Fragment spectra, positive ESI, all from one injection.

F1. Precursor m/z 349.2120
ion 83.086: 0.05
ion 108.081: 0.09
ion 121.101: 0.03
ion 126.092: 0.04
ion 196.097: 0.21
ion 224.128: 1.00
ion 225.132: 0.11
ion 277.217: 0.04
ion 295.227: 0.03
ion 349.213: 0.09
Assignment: Small ions: 108.081 C7H10N+. Formula candidates: C19H29N2O4+ (score 0.46, explains 80%). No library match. Retention time: 3.7 min.

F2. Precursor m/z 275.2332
ion 81.070: 0.13 C6H9+ (loss of C8H22N2O3)
ion 86.097: 0.24 C5H12N+ (loss of C9H19NO3)
ion 90.977: 0.14
ion 91.888: 0.13
ion 95.086: 0.15 C7H11+ (loss of C7H20N2O3)
ion 105.070: 0.13 C8H9+ (loss of C6H22N2O3)
ion 112.076: 0.13 C6H10NO+ (loss of C8H21NO2)
ion 131.086: 0.17 C10H11+ (loss of C4H20N2O3)
ion 166.159: 0.17 C11H20N+ (loss of C3H11NO3)
ion 212.165: 1.00 C12H22NO2+ (loss of C2H9NO)
Assignment: Ion formula probably C14H31N2O3+. A better scan would help confirm this. Retention time: 3.6 min.

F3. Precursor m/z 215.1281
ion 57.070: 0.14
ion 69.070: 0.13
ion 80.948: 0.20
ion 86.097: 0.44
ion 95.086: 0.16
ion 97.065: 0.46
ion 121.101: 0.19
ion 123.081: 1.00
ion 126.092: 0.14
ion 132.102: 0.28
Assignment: Mass differences fit C6H10O4 to 69.070. Small ions: 123.081 C8H11O+, 121.101 C9H13+, 97.065 C6H9O+, 95.086 C7H11+, 86.097 C5H12N+, 69.070 C5H9+, 57.070 C4H9+. Formula: undetermined. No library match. Retention time: 3.5 min.

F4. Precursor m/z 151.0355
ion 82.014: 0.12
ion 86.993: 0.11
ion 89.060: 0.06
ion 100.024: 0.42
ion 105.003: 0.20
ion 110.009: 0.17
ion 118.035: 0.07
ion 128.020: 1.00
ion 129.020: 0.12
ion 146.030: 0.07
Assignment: Likely magnesium adduct ion: MgC5H7N2O2+. Retention time: 3.6 min.

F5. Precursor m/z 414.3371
ion 81.070: 0.05 C6H9+
ion 84.081: 0.05 C5H10N+
ion 91.054: 0.05 C7H7+
ion 93.070: 0.05 C7H9+
ion 95.086: 0.05 C7H11+
ion 112.076: 0.25 C6H10NO+
ion 121.101: 0.05 C9H13+
ion 129.055: 0.06
ion 199.113: 0.05 C14H15O+
ion 414.337: 1.00 C27H44NO2+ (precursor)
Assignment: Ion formula probably C27H44NO2+. Retention time: 3.6 min.
Possible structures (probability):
CC(C)CCC1OC2CC3C4CCC5=CC(=O)C(N)CC5(C)C4CCC3(C)C2C1C as [M+H]+ (0.15)
CC(C)CCCC(C)C1CCC2C3CC(=O)C4=CC(=NO)CCC4(C)C3CCC12C as [M+H]+ (0.11)
CC(C)CCCC(C)C1CCC2C3CC(=O)C4=CNC(=O)CCC4(C)C3CCC12C as [M+H]+ (0.07)
CC(C)CCC1OC2CC3C4CCC5=CC(=O)CC(N)C5(C)C4CCC3(C)C2C1C as [M+H]+ (0.05)
CC(C)CCCC(C)C1CCC2C3CC(=NO)C4=CC(O)C(O)CC4(C)C3CCC12C as [M+H-H2O]+ (0.03)
not listed (0.59)

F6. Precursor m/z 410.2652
ion 138.092: 0.12 C8H12NO+
ion 148.076: 0.28 C9H10NO+
ion 166.087: 1.00 C9H12NO2+
ion 224.128: 0.31 C12H18NO3+ (loss of C9H18N2O2)
ion 231.150: 0.15 C14H19N2O+ (loss of C7H17NO4)
ion 273.160: 0.36
ion 291.170: 0.46 C16H23N2O3+ (loss of C5H13NO2)
ion 301.155: 0.18
ion 319.165: 0.59
ion 320.169: 0.11
Assignment: Ion formula probably C21H36N3O5+. Retention time: 3.6 min.

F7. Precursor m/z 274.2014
ion 69.070: 0.11 C5H9+
ion 84.081: 0.15 C5H10N+ (loss of C9H18O4)
ion 86.097: 1.00 C5H12N+ (loss of C9H16O4)
ion 95.085: 0.06 C7H11+ (loss of C7H17NO4)
ion 112.076: 0.29 C6H10NO+ (loss of C8H18O3)
ion 123.044: 0.11 C7H7O2+ (loss of C7H21NO2)
ion 131.049: 0.07 C9H7O+ (loss of C5H21NO3)
ion 149.060: 0.19 C9H9O2+ (loss of C5H19NO2)
ion 161.060: 0.06
ion 189.055: 0.30
Assignment: Ion formula probably C14H28NO4+. A better scan would help confirm this. Retention time: 3.6 min.

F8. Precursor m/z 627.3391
ion 83.086: 0.20 C6H11+
ion 126.092: 0.97 C7H12NO+
ion 150.092: 0.26 C9H12NO+
ion 166.086: 0.98 C9H12NO2+
ion 168.102: 0.14 C9H14NO2+
ion 184.097: 1.00 C9H14NO3+
ion 275.175: 0.12 C16H23N2O2+
ion 291.170: 0.94 C16H23N2O3+
ion 292.175: 0.16
ion 309.182: 0.25 C16H25N2O4+
Assignment: C33H47N4O8+; most likely C33H46N4O8 as [M+H]+. No structure assigned. Retention time: 3.7 min.

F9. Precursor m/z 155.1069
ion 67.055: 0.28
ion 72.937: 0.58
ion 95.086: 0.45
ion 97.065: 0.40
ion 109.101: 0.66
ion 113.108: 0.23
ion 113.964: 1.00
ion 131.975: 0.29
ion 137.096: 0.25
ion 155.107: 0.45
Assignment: Mass differences fit H2O to 137.096, CH2O2 to 109.101, C2H4O2 to 95.086. Small ions: 137.096 C9H13O+, 113.108 C6H13N2+, 109.101 C8H13+, 97.065 C6H9O+, 95.086 C7H11+, 67.055 C5H7+. Formula: undetermined. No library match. Retention time: 3.6 min.

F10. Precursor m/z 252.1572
ion 59.050: 0.04 C3H7O+ (loss of C9H16NNaO2)
ion 87.044: 0.06 C4H7O2+ (loss of C8H16NNaO)
ion 107.086: 0.04 C8H11+ (loss of C4H12NNaO3)
ion 135.080: 0.04 C9H11O+ (loss of C3H12NNaO2)
ion 180.102: 0.05
ion 189.128: 0.04
ion 208.133: 0.05
ion 235.133: 0.04
ion 247.879: 0.05
ion 252.157: 1.00 C12H23NNaO3+ (precursor)
Assignment: Ion formula probably C12H23NNaO3+. A better scan would help confirm this. Retention time: 3.5 min.
Possible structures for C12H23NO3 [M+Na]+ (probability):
Icaridin, CCC(C)OC(=O)N1CCCCC1CCO (0.21)
not listed (0.79)

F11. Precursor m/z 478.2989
ion 91.889: 0.03
ion 95.086: 0.04
ion 104.107: 0.14 C5H14NO+
ion 184.074: 0.04
ion 352.675: 0.04
ion 380.331: 1.00 C27H42N+ (loss of H2O4S)
ion 381.335: 0.36
ion 398.342: 0.33 C27H44NO+ (loss of SO3)
ion 399.345: 0.12
ion 478.298: 0.59 C27H44NO4S+ (precursor)
Assignment: Ion formula probably C27H44NO4S+. Retention time: 3.7 min.

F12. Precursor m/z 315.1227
ion 107.049: 0.10 C7H7O+
ion 121.065: 0.08 C8H9O+ (loss of C10H10O4)
ion 123.044: 0.96 C7H7O2+ (loss of C11H12O3)
ion 124.048: 0.08
ion 149.060: 1.00 C9H9O2+ (loss of C9H10O3)
ion 150.063: 0.09
ion 159.081: 0.08 C11H11O+ (loss of C7H8O4)
ion 161.060: 0.06 C10H9O2+ (loss of C8H10O3)
ion 187.076: 0.05 C12H11O2+ (loss of C6H8O3)
ion 297.112: 0.13 C18H17O4+ (loss of H2O)
Assignment: C18H19O5+; most likely C18H18O5 as [M+H]+. No structure assigned. Retention time: 3.4 min.
Possible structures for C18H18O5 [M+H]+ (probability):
4-Hydroxyenterolactone, O=C1OCC(Cc2cccc(O)c2)C1Cc1ccc(O)c(O)c1 (0.23)
4'-Hydroxyenterolactone, O=C1OCC(Cc2ccc(O)c(O)c2)C1Cc1cccc(O)c1 (0.20)
5-Hydroxyenterolactone, O=C1OCC(Cc2cccc(O)c2)C1Cc1cc(O)cc(O)c1 (0.06)
2'-Hydroxyenterolactone, O=C1OCC(Cc2cccc(O)c2O)C1Cc1cccc(O)c1 (0.05)
not listed (0.46)

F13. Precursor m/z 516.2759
ion 187.112: 0.24 C13H15O+
ion 201.091: 0.13 C13H13O2+
ion 219.102: 0.73 C13H15O3+
ion 233.118: 0.33 C14H17O3+
ion 249.112: 1.00 C14H17O4+
ion 250.116: 0.13
ion 262.159: 0.32 C19H20N+
ion 345.145: 0.25
ion 498.263: 0.20
ion 516.276: 0.27 C27H43NNaO5S+ (precursor)
Assignment: C27H43NNaO5S+; most likely C27H43NO5S as [M+Na]+. No structure assigned. Another ion of the same compound would help confirm this. Retention time: 3.6 min.

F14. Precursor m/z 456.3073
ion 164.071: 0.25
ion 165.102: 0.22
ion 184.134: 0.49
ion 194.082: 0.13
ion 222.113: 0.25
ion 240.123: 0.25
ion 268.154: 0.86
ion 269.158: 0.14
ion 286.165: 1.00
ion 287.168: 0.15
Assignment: Formula candidates: C23H42N3O6+ (score 0.57, explains 86%). Top candidate: [M+H]+ of C23H41N3O6. Assuming C23H42N3O6+: fragment formulas: 286.165 C14H24NO5+, 268.154 C14H22NO4+, 240.123 C12H18NO4+, 222.113 C12H16NO3+, 194.082 C10H12NO3+, 184.134 C10H18NO2+, 165.102 C9H13N2O+, 164.071 C9H10NO2+. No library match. Retention time: 3.5 min.

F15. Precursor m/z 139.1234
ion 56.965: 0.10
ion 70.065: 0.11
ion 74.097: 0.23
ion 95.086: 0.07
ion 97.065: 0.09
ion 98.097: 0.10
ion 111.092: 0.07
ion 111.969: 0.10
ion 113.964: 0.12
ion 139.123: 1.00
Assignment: Ion formula probably C8H15N2+. This spectrum alone may not be enough to confirm it. Retention time: 3.5 min.

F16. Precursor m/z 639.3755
ion 126.092: 0.13 C7H12NO+
ion 180.102: 0.12 C10H14NO2+
ion 301.155: 0.39 C17H21N2O3+
ion 329.151: 0.14 C18H21N2O4+
ion 343.165: 0.39 C19H23N2O4+
ion 344.173: 1.00 C19H24N2O4+•
ion 345.176: 0.17
ion 468.249: 0.65 C26H34N3O5+ (loss of C9H17NO2)
ion 469.253: 0.22
ion 593.334: 0.24 C33H45N4O6+ (loss of C2H6O)
Assignment: Ion formula probably C35H51N4O7+. Likely class: Tetrapyrroles and derivatives. Retention time: 3.5 min.

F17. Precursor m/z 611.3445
ion 91.889: 0.07
ion 180.102: 0.16 C10H14NO2+
ion 214.093: 0.06 C6H16NO7+
ion 259.145: 0.09 C15H19N2O2+
ion 303.170: 0.59 C17H23N2O3+
ion 304.174: 0.14
ion 319.165: 1.00 C17H23N2O4+
ion 320.169: 0.30
ion 437.977: 0.07
ion 518.616: 0.06
Assignment: C33H47N4O7+; most likely C33H46N4O7 as [M+H]+. No structure assigned. Likely class: Tetrapyrroles and derivatives. Retention time: 3.6 min.

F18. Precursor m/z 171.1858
ion 72.045: 0.13
ion 72.081: 0.14 C4H10N+ (loss of C6H13N)
ion 88.953: 0.13
ion 89.071: 0.18
ion 100.112: 1.00 C6H14N+ (loss of C4H9N)
ion 111.081: 0.10
ion 113.107: 0.22 C6H13N2+ (loss of C4H10)
ion 142.147: 0.92
ion 148.977: 0.11
ion 171.186: 0.19 C10H23N2+ (precursor)
Assignment: C10H23N2+; most likely C10H22N2 as [M+H]+. No structure assigned. Retention time: 3.5 min.
Possible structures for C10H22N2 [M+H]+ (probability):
N,N,N',N'-tetraethylethene-1,2-diamine, CCN(C=CN(CC)CC)CC (0.15)
not listed (0.85)

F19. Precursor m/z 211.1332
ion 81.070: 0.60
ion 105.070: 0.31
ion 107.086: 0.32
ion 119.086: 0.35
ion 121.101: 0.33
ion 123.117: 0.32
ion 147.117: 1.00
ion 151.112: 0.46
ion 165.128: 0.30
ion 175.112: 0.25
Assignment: Mass differences fit 2 H2O to 175.112, CH2O2 to 165.128, C2H4O2 to 151.112, CH2O2 + H2O to 147.117. Small ions: 165.128 C11H17O+, 151.112 C10H15O+, 147.117 C11H15+, 123.117 C9H15+, 121.101 C9H13+, 119.086 C9H11+, 107.086 C8H11+, 105.070 C8H9+, 81.070 C6H9+. Formula: undetermined. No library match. Retention time: 3.7 min.

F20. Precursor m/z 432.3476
ion 84.081: 0.04
ion 112.076: 0.23 C6H10NO+
ion 121.102: 0.02
ion 161.133: 0.04
ion 255.210: 0.03
ion 273.221: 0.06 C19H29O+ (loss of C8H17NO2)
ion 414.337: 1.00 C27H44NO2+ (loss of H2O)
ion 415.340: 0.31
ion 416.343: 0.03
ion 432.347: 0.04 C27H46NO3+ (precursor)
Assignment: [M+H]+ of C27H45NO3; a weak lead is CC1CNC2C(C)C3C(CC4C5CCC6CC(O)CCC6(C)C5CCC43C)OC2(O)C1 or something close to it. Likely class: Steroids and steroid derivatives. Retention time: 3.6 min.
Possible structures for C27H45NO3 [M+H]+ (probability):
CC1CNC2C(C)C3C(CC4C5CCC6CC(O)CCC6(C)C5CCC43C)OC2(O)C1 (0.35)
CC1CNC2(CC1O)OC1CC3C4CCC5CC(O)CCC5(C)C4CCC3(C)C1C2C (0.06)
Peimine, CC1CCC2N(C1)CC1C3CC4C(CC(O)C5CC(O)CCC54C)C3CCC1C2(C)O (0.03)
not listed (0.56)

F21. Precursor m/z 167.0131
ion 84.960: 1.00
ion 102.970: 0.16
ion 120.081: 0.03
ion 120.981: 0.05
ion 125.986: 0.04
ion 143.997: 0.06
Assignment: Likely inorganic or metal-containing ion. Retention time: 3.7 min.

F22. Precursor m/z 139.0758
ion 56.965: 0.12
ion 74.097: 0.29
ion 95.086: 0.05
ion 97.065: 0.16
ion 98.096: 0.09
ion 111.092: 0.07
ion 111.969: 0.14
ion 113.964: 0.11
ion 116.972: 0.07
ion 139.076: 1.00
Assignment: Mass differences fit C2H2O to 97.065, CO2 to 95.086. Small ions: 97.065 C6H9O+, 95.086 C7H11+, 74.097 C4H12N+. Formula: undetermined. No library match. Retention time: 3.5 min.

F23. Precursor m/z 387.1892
ion 59.050: 0.02 C3H7O+
ion 86.097: 0.03 C5H12N+
ion 91.889: 0.03
ion 217.071: 0.03 C10H12NNaO3+•
ion 246.110: 0.13 C12H17NNaO3+ (loss of C7H11NO2)
ion 257.081: 0.13
ion 313.152: 0.03 C16H22N2NaO3+ (loss of C3H6O2)
ion 341.147: 0.11 C17H22N2NaO4+ (loss of C2H6O)
ion 342.151: 0.03
ion 387.189: 1.00 C19H28N2NaO5+ (precursor)
Assignment: Ion formula probably C19H28N2NaO5+. A better scan would help confirm this. Retention time: 3.4 min.

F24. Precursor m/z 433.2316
ion 103.039: 0.23 C4H7O3+
ion 118.086: 0.15 C5H12NO2+
ion 126.092: 0.13 C7H12NO+
ion 178.084: 0.24 C8H13NNaO2+
ion 204.064: 0.12 C9H11NNaO3+
ion 248.089: 0.22 C11H15NNaO4+ (loss of C10H19NO2)
ion 249.096: 0.15
ion 291.098: 0.24
ion 308.147: 0.44 C14H23NNaO5+ (loss of C7H11NO)
ion 433.232: 1.00 C21H34N2NaO6+ (precursor)
Assignment: C21H34N2NaO6+; most likely C21H34N2O6 as [M+Na]+. No structure assigned. A better scan would help confirm this. Retention time: 3.5 min.

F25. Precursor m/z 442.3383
ion 57.034: 0.06 C3H5O+
ion 59.050: 1.00 C3H7O+
ion 60.053: 0.05
ion 81.070: 0.03
ion 99.080: 0.04 C6H11O+
ion 115.075: 0.05 C6H11O2+
ion 117.091: 0.29 C6H13O2+
ion 175.133: 0.11 C9H19O3+
ion 176.071: 0.03
ion 233.175: 0.04 C12H25O4+
Assignment: Likely PPG (7), CC(O)COC(C)COC(C)COC(C)COC(C)COC(C)COC(C)CO (C21H44O8, [M+NH4]+). Retention time: 3.7 min.
Possible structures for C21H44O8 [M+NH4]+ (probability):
PPG (7), CC(O)COC(C)COC(C)COC(C)COC(C)COC(C)COC(C)CO (0.83)
CC(O)COCC(C)OCC(C)OCC(C)OCC(C)OCC(C)OCC(C)O (0.03)
not listed (0.14)

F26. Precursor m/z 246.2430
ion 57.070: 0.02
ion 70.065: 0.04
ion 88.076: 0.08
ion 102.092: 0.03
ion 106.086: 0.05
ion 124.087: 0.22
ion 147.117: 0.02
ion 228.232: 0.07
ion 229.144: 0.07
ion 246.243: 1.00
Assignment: Ion formula C14H32NO2+; adduct and structure open. Retention time: 3.7 min.

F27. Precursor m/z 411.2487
ion 138.092: 0.27 C8H12NO+
ion 148.076: 0.19 C9H10NO+
ion 164.071: 0.33 C9H10NO2+
ion 166.086: 0.29 C9H12NO2+
ion 184.134: 0.95 C10H18NO2+
ion 194.082: 0.27 C10H12NO3+
ion 222.112: 0.38 C12H16NO3+ (loss of C9H19NO3)
ion 240.123: 0.31 C12H18NO4+ (loss of C9H17NO2)
ion 268.154: 1.00 C14H22NO4+ (loss of C7H13NO2)
ion 286.165: 0.44 C14H24NO5+ (loss of C7H11NO)
Assignment: Ion formula probably C21H35N2O6+. Retention time: 3.4 min.

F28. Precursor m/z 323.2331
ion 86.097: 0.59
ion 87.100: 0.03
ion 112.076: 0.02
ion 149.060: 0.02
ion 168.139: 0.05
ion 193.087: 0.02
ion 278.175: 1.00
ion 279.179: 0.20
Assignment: Mass differences fit C2H7N to 278.175. Formula candidates: C18H31N2O3+ (score 0.89, explains 81%). Top candidate: [M+H]+ of C18H30N2O3. Assuming C18H31N2O3+: assigned ions: 278.175 C16H24NO3+, 168.139 C10H18NO+, 86.097 C5H12N+. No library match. Retention time: 3.7 min.

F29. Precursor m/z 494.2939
ion 396.326: 0.24 C27H42NO+ (loss of H2O4S)
ion 397.330: 0.09
ion 414.337: 1.00 C27H44NO2+ (loss of SO3)
ion 415.340: 0.32
ion 494.294: 0.12 C27H44NO5S+ (precursor)
Assignment: C27H44NO5S+; most likely C27H43NO5S as [M+H]+. No structure assigned. Retention time: 3.5 min.

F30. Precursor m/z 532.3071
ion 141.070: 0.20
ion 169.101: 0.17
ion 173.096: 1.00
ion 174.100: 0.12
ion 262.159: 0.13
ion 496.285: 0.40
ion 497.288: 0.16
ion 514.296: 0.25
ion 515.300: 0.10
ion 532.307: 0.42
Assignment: Mass differences fit H2O to 514.296. Formula candidates: C33H42NO5+ (score 0.80, explains 84%). Assuming C33H42NO5+: assigned ions: 514.296 C33H40NO4+, 496.285 C33H38NO3+, 262.159 C19H20N+, 173.096 C12H13O+, 169.101 C13H13+, 141.070 C11H9+. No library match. Retention time: 3.6 min.

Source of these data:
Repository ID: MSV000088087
